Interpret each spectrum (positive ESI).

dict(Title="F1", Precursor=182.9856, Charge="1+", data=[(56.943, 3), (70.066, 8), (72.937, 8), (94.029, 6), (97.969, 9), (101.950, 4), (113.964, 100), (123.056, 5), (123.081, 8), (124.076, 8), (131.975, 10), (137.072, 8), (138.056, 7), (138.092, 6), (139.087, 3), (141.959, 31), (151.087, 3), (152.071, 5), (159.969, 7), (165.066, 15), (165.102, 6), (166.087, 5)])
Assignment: Reads as iron adduct ion (FeC5H7N2O2+). tR 0.6 min.

dict(Title="F2", Precursor=137.0714, Charge="1+", data=[(54.947, 7), (56.050, 10, "C3H6N+ (C4H3NO lost)"), (67.971, 4), (70.066, 11, "C4H8N+ (C3HNO lost)"), (81.034, 8, "C5H5O+ (C2H4N2 lost)"), (82.065, 5, "C5H8N+ (C2HNO lost)"), (85.076, 13), (94.065, 10, "C6H8N+ (HNCO lost)"), (97.065, 6, "C6H9O+ (CN2 lost)"), (98.060, 100, "C5H8NO+ (C2HN lost)"), (98.097, 5), (110.060, 6, "C6H8NO+ (HCN lost)"), (111.056, 5, "C5H7N2O+ (C2H2 lost)"), (111.092, 5), (111.969, 29), (112.076, 8), (122.061, 6)])
Assignment: Best ion formula, uncertain: C7H9N2O+. tR 0.6 min.

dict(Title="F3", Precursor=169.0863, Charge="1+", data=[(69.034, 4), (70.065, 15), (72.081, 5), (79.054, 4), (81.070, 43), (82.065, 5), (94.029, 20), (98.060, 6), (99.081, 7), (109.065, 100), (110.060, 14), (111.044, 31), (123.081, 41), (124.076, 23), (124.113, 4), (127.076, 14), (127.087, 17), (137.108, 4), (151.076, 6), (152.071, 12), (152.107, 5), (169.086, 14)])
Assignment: Precursor loses C2H2O to 127.076, C2H4O2 to 109.065. Low-mass fragments fit 151.076 C9H11O2+, 127.087 C6H11N2O+, 127.076 C7H11O2+, 124.076 C7H10NO+, 111.044 C6H7O2+, 110.060 C6H8NO+, 109.065 C7H9O+, 99.081 C6H11O+, 98.060 C5H8NO+, 94.029 C5H4NO+, 81.070 C6H9+. tR 0.7 min.

dict(Title="F4", Precursor=137.0714, Charge="1+", data=[(54.912, 5), (55.055, 6, "C4H7+ (C3H2N2O lost)"), (69.070, 7, "C5H9+ (C2N2O lost)"), (70.066, 81, "C4H8N+ (C3HNO lost)"), (78.913, 6), (79.054, 11, "C6H7+ (CH2N2O lost)"), (82.065, 21, "C5H8N+ (C2HNO lost)"), (94.065, 18, "C6H8N+ (HNCO lost)"), (96.081, 100), (97.065, 12, "C6H9O+ (CN2 lost)"), (97.076, 14), (97.095, 6), (98.060, 12, "C5H8NO+ (C2HN lost)"), (111.092, 10), (111.969, 13), (112.076, 33), (115.892, 5), (121.077, 6), (122.060, 15), (129.886, 6)])
Assignment: Best ion formula, uncertain: C7H9N2O+. tR 0.8 min.
Chance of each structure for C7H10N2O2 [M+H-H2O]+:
- Cyclo-prolylglycine, O=C1NCC(=O)N2CCCC12: 0.26
- none of these: 0.74

dict(Title="F5", Precursor=137.1077, Charge="1+", data=[(54.072, 1), (81.045, 3, "C4H5N2+ (C4H8 lost)"), (81.070, 2, "C6H9+ (C2H4N2 lost)"), (82.065, 2, "C5H8N+ (C3H5N lost)"), (91.054, 2, "C7H7+ (CH6N2 lost)"), (94.065, 2, "C6H8N+ (C2H5N lost)"), (95.061, 3, "C5H7N2+ (C3H6 lost)"), (96.044, 2), (96.081, 1, "C6H10N+ (C2H3N lost)"), (110.071, 1), (120.045, 6), (120.082, 2, "C8H10N+ (NH3 lost)"), (137.108, 100, "C8H13N2+ precursor")])
Assignment: Best ion formula, uncertain: C8H13N2+. tR 0.6 min.
Chance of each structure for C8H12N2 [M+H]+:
- 6-methyl-4,5,6,7-tetrahydro-3H-indazole, CC1CCC2=C(C1)N=NC2: 0.14
- 4-propyl-1,6-diazaspiro[2.4]hepta-1,5-diene, CCCC1C=NCC12C=N2: 0.06
- 6,7,8,9-tetrahydro-4H-pyrido[1,2-a]pyrimidine, C1=CN=C2CCCCN2C1: 0.03
- none of these: 0.77

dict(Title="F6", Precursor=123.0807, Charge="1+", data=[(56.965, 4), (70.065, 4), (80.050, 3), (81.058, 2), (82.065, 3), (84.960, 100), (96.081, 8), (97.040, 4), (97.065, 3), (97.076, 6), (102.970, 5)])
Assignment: Best ion formula, uncertain: C8H11O+. A better scan would help confirm this. Much of the strong signal is not assigned to this ion. tR 0.7 min.

dict(Title="F7", Precursor=102.1279, Charge="1+", data=[(56.058, 1), (56.965, 3), (57.034, 1), (57.070, 17, "C4H9+ (C2H7N lost)"), (58.066, 4, "C3H8N+ (C3H8 lost)"), (60.045, 3), (60.081, 6, "C3H10N+ (C3H6 lost)"), (67.055, 1), (70.066, 1), (72.081, 2, "C4H10N+ (C2H6 lost)"), (73.052, 1), (74.061, 1), (74.097, 15, "C4H12N+ (C2H4 lost)"), (79.978, 1), (84.045, 2), (84.053, 1), (84.081, 6), (84.960, 3), (85.065, 2), (97.007, 1), (102.128, 100, "C6H16N+ precursor")])
Assignment: Tentatively Triethylamine, CCN(CC)CC (C6H15N, [M+H]+). Class: Organonitrogen compounds. tR 0.8 min.
Chance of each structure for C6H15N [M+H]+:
- Triethylamine, CCN(CC)CC: 0.67
- N,N-dimethylbutylamine, CCCCN(C)C: 0.03
- none of these: 0.30

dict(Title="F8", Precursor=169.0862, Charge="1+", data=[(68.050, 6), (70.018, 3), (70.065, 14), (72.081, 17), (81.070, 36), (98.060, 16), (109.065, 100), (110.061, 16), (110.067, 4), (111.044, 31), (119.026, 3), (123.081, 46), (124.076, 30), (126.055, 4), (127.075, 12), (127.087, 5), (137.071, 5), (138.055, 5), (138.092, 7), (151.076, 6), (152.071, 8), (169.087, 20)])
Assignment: Precursor loses C2H2O to 127.075, C2H4O2 to 109.065. Low-mass fragments fit 151.076 C9H11O2+, 127.087 C6H11N2O+, 127.075 C7H11O2+, 124.076 C7H10NO+, 111.044 C6H7O2+, 110.061 C6H8NO+, 109.065 C7H9O+, 98.060 C5H8NO+, 81.070 C6H9+. tR 0.8 min.

dict(Title="F9", Precursor=137.1077, Charge="1+", data=[(65.091, 1), (74.970, 1), (81.045, 3, "C4H5N2+ (C4H8 lost)"), (81.070, 3, "C6H9+ (C2H4N2 lost)"), (82.065, 2, "C5H8N+ (C3H5N lost)"), (91.054, 2, "C7H7+ (CH6N2 lost)"), (94.029, 4), (94.065, 5, "C6H8N+ (C2H5N lost)"), (95.061, 5, "C5H7N2+ (C3H6 lost)"), (109.052, 2), (109.065, 2), (109.076, 3, "C6H9N2+ (C2H4 lost)"), (109.102, 1), (110.060, 3), (120.045, 2), (120.081, 1, "C8H10N+ (NH3 lost)"), (122.083, 2, "C7H10N2+•"), (137.108, 100, "C8H13N2+ precursor")])
Assignment: Ion C8H13N2+, likely [M+H]+ of C8H12N2; structure open. tR 0.7 min.

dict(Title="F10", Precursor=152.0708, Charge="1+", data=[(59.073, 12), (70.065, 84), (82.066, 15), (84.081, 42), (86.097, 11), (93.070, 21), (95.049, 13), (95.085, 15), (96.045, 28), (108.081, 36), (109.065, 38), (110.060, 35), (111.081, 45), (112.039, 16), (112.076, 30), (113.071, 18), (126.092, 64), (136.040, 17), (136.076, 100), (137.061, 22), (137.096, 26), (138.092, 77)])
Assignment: Best ion formula, uncertain: C8H10NO2+. tR 0.7 min.

dict(Title="F11", Precursor=139.1234, Charge="1+", data=[(54.034, 2, "C3H4N+ (C5H11N lost)"), (55.055, 1), (67.055, 2, "C5H7+ (C3H8N2 lost)"), (69.045, 2, "C3H5N2+ (C5H10 lost)"), (69.070, 2, "C5H9+ (C3H6N2 lost)"), (70.066, 35, "C4H8N+ (C4H7N lost)"), (79.055, 2, "C6H7+ (C2H8N2 lost)"), (82.065, 9, "C5H8N+ (C3H7N lost)"), (93.070, 3, "C7H9+ (CH6N2 lost)"), (94.065, 7, "C6H8N+ (C2H7N lost)"), (95.049, 2), (96.045, 2), (96.068, 4), (96.081, 18, "C6H10N+ (C2H5N lost)"), (97.065, 4), (97.076, 4, "C5H9N2+ (C3H6 lost)"), (98.060, 10), (111.092, 3, "C6H11N2+ (C2H4 lost)"), (111.969, 7), (112.076, 14), (122.060, 5), (139.123, 100, "C8H15N2+ precursor")])
Assignment: Best ion formula, uncertain: C8H15N2+. tR 0.8 min.

dict(Title="F12", Precursor=130.0867, Charge="1+", data=[(55.018, 8, "C3H3O+ (C3H9NO lost)"), (55.055, 4), (56.050, 22, "C3H6N+ (C3H6O2 lost)"), (70.066, 18, "C4H8N+ (C2H4O2 lost)"), (71.050, 100, "C4H7O+ (C2H5NO lost)"), (71.930, 2), (84.081, 4), (87.044, 3), (88.076, 3), (88.953, 6), (89.940, 3), (97.008, 2), (98.060, 89, "C5H8NO+ (CH4O lost)"), (99.044, 2), (99.064, 2), (113.060, 4, "C6H9O2+ (NH3 lost)"), (130.087, 32, "C6H12NO2+ precursor")])
Assignment: Ion C6H12NO2+, likely [M+H]+ of C6H11NO2; structure open. tR 0.6 min.

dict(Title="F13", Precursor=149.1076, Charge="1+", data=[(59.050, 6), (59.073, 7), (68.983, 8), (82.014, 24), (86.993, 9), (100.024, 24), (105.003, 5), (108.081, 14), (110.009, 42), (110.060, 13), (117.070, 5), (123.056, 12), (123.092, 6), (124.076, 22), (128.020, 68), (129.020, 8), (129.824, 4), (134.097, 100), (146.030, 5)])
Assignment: Ion formula C9H13N2+; adduct and structure open. A better scan would help confirm this. Much of the strong signal is not assigned to this ion. tR 0.7 min.

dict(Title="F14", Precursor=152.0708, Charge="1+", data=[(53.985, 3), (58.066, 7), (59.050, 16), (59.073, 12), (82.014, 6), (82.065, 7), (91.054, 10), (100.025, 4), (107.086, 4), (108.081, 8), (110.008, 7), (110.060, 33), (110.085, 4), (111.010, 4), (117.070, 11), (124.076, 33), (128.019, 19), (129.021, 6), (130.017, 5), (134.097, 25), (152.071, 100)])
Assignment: Ion formula C8H10NO2+; adduct and structure open. tR 0.7 min.

dict(Title="F15", Precursor=137.1077, Charge="1+", data=[(56.050, 12, "C3H6N+ (C5H7N lost)"), (69.034, 11), (70.065, 100, "C4H8N+ (C4H5N lost)"), (80.050, 21, "C5H6N+ (C3H7N lost)"), (82.065, 47, "C5H8N+ (C3H5N lost)"), (83.061, 19, "C4H7N2+ (C4H6 lost)"), (84.081, 15, "C5H10N+ (C3H3N lost)"), (85.076, 12, "C4H9N2+ (C4H4 lost)"), (93.070, 13, "C7H9+ (CH4N2 lost)"), (94.065, 92, "C6H8N+ (C2H5N lost)"), (95.085, 11, "C7H11+ (CH2N2 lost)"), (96.044, 11), (96.081, 23, "C6H10N+ (C2H3N lost)"), (97.064, 11), (97.076, 15, "C5H9N2+ (C3H4 lost)"), (98.060, 83), (110.071, 13), (110.084, 22), (111.092, 29, "C6H11N2+ (C2H2 lost)"), (111.969, 37), (112.076, 33), (122.060, 28)])
Assignment: Best ion formula, uncertain: C8H13N2+. tR 0.6 min.

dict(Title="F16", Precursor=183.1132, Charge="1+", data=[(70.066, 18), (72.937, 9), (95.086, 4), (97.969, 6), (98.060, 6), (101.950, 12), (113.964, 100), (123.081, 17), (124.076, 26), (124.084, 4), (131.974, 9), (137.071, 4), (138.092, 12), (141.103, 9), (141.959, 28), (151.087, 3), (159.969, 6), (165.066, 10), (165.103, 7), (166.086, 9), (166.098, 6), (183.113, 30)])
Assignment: Best ion formula, uncertain: C9H15N2O2+. A better scan would help confirm this. Much of the strong signal is not assigned to this ion. tR 0.8 min.

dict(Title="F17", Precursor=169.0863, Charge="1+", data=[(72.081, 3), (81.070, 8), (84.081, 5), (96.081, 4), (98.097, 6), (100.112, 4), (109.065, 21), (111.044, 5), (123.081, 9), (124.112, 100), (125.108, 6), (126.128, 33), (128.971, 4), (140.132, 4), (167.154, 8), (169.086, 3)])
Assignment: Best ion formula, uncertain: C9H13O3+. Much of the strong signal is not assigned to this ion. tR 0.6 min.

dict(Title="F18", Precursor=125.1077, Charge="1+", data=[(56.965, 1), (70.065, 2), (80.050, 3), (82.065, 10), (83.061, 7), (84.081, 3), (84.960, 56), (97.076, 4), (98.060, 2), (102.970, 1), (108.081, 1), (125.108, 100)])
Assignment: Best ion formula, uncertain: C7H13N2+. tR 0.6 min.

dict(Title="F19", Precursor=88.0759, Charge="1+", data=[(53.039, 4, "C4H5+ (H2O + NH3 lost)"), (70.066, 100, "C4H8N+ (H2O lost)"), (71.049, 12, "C4H7O+ (NH3 lost)"), (88.076, 55, "C4H10NO+ precursor")])
Assignment: Ion C4H10NO+, likely [M+H]+ of C4H9NO; structure open. A better scan would help confirm this. tR 0.6 min.
Chance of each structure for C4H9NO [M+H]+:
- 3-aminobut-3-en-2-ol, C=C(N)C(C)O: 0.16
- 2-methylazetidin-2-ol, CC1(O)CCN1: 0.14
- 2-(1-Aziridinyl)ethanol, OCCN1CC1: 0.08
- none of these: 0.62

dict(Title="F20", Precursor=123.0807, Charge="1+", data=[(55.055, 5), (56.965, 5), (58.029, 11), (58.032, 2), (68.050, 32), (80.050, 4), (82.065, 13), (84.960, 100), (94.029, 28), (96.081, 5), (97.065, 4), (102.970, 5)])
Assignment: Ion formula C8H11O+; adduct and structure open. A better scan would help confirm this. Much of the strong signal is not assigned to this ion. tR 0.8 min.

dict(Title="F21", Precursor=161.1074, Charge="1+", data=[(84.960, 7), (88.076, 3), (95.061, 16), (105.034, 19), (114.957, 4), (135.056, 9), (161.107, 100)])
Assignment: Ion formula C10H13N2+; adduct and structure open. A better scan would help confirm this. tR 0.7 min.

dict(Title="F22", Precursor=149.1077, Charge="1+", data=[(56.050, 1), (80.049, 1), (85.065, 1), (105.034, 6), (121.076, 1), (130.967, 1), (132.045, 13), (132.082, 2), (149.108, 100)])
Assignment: Best ion formula, uncertain: C9H13N2+. tR 0.6 min.

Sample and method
Source: Homo sapiens
Instrument: Q Exactive
Treatment: peroxymonosulfate bleaching
Material: tooth crown (enamel and dentin)
Method: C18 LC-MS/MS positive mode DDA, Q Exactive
Study: phase 3 300 human teeth samples
